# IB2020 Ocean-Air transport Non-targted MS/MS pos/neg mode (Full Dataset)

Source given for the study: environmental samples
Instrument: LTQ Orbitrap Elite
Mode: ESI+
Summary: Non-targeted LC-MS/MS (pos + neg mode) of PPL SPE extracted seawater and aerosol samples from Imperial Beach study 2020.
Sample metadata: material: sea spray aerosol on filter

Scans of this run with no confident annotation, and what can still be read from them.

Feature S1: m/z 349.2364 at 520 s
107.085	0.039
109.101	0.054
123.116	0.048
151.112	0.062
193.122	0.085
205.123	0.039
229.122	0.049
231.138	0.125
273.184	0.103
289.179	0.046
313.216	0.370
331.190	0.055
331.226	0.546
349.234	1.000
Tentatively Cannabiripsol, CCCCCc1cc(O)c2c(c1)OC(C)(C)C1CCC(C)(O)C(O)C21 or a related isomer (C21H32O4, [M+H]+).
Candidates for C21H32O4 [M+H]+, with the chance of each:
0.41 Cannabiripsol, CCCCCc1cc(O)c2c(c1)OC(C)(C)C1CCC(C)(O)C(O)C21
0.59 not listed
Fragment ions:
349.234 C21H33O4+ (precursor)
331.226 C21H31O3+
313.216 C21H29O2+
289.179 C18H25O3+
273.184 C18H25O2+
231.138 C15H19O2+
193.122 C12H17O2+
151.112 C10H15O+
123.116 C9H15+
109.101 C8H13+
107.085 C8H11+

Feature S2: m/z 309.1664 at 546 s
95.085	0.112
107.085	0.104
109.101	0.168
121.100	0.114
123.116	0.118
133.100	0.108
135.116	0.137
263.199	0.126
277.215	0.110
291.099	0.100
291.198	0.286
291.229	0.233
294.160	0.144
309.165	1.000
Composition C15H26NaO5+; not identified further. This ion alone may not settle the call.
Fragment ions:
309.165 C15H26NaO5+ (precursor)
135.116 C10H15+
133.100 C10H13+
123.116 C9H15+
121.100 C9H13+
109.101 C8H13+
107.085 C8H11+
95.085 C7H11+

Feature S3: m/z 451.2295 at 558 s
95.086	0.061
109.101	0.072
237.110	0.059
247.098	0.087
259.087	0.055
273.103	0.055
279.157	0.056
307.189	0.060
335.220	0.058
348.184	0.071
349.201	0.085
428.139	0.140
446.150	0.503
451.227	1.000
Best ion formula, uncertain: C22H36NaO8+. This ion alone may not settle the call.

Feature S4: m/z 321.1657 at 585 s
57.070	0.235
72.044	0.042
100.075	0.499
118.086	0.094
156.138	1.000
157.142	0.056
Tentative formulas, best first: C13H25N2O7+ 0.16; C14H29N2O2S2+ 0.12. Low-mass fragments fit 156.138 C9H18NO+, 118.086 C5H12NO2+, 100.075 C5H10NO+, 57.070 C4H9+.

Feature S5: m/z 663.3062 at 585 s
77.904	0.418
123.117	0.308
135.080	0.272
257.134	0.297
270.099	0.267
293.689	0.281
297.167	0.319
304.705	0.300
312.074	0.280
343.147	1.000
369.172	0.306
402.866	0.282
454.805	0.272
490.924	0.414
Low-mass fragments fit 135.080 C9H11O+, 123.117 C9H15+.

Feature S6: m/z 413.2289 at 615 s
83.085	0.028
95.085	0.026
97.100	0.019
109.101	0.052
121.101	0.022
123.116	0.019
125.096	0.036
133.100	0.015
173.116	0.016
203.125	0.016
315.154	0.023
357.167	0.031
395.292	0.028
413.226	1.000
Neutral losses: C4H8 to 357.167. Low-mass fragments fit 173.116 C9H17O3+, 125.096 C8H13O+, 121.101 C9H13+, 109.101 C8H13+, 95.085 C7H11+, 83.085 C6H11+.

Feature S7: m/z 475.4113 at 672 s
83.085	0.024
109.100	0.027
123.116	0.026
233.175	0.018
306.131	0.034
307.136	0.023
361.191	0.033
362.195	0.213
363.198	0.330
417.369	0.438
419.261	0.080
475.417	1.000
Low-mass fragments fit 123.116 C9H15+, 109.100 C8H13+, 83.085 C6H11+.

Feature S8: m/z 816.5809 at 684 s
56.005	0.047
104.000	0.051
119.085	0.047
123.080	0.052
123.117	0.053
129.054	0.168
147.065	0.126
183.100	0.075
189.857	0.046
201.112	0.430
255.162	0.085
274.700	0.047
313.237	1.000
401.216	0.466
Low-mass fragments fit 147.065 C6H11O4+, 129.054 C6H9O3+, 123.117 C9H15+, 123.080 C8H11O+.

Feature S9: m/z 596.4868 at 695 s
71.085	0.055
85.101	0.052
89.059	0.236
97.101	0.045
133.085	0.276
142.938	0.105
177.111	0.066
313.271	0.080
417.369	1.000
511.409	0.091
Composition C35H66NO6+; not identified further. A better scan would help confirm this.

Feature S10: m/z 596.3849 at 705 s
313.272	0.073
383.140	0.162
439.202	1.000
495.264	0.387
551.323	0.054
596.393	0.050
Tentative formulas, best first: C36H55NO4P+ 0.38.

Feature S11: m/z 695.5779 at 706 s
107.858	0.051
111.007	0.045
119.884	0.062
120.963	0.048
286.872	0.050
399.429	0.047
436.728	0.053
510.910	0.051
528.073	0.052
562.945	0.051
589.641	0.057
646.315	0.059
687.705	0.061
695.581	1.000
Reads as inorganic or metal-containing ion.

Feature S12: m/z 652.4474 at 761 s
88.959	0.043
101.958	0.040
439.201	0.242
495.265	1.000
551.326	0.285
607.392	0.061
Tentative formulas, best first: C40H63NO4P+ 0.24.

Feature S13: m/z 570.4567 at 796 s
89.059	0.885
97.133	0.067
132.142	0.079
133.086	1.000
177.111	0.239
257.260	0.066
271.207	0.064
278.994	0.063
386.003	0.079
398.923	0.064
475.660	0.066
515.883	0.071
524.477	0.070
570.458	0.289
Likely formula C29H60O9 ([M+NH4]+, ion C29H64NO9+). A better scan would help confirm this.
Candidates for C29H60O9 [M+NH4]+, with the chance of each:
0.30 CCCCCCCCCCCCCOCCOCCOCCOCCOCCOCCOCCOCCO
0.04 CCCCCCCCCCCC(C)OCCOCCOCCOCCOCCOCCOCCOCCO
0.03 CC(C)CCCCCCCCCCOCCOCCOCCOCCOCCOCCOCCOCCO
0.63 not listed
Fragment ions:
570.458 C29H64NO9+ (precursor)
177.111 C8H17O4+
133.086 C6H13O3+
89.059 C4H9O2+
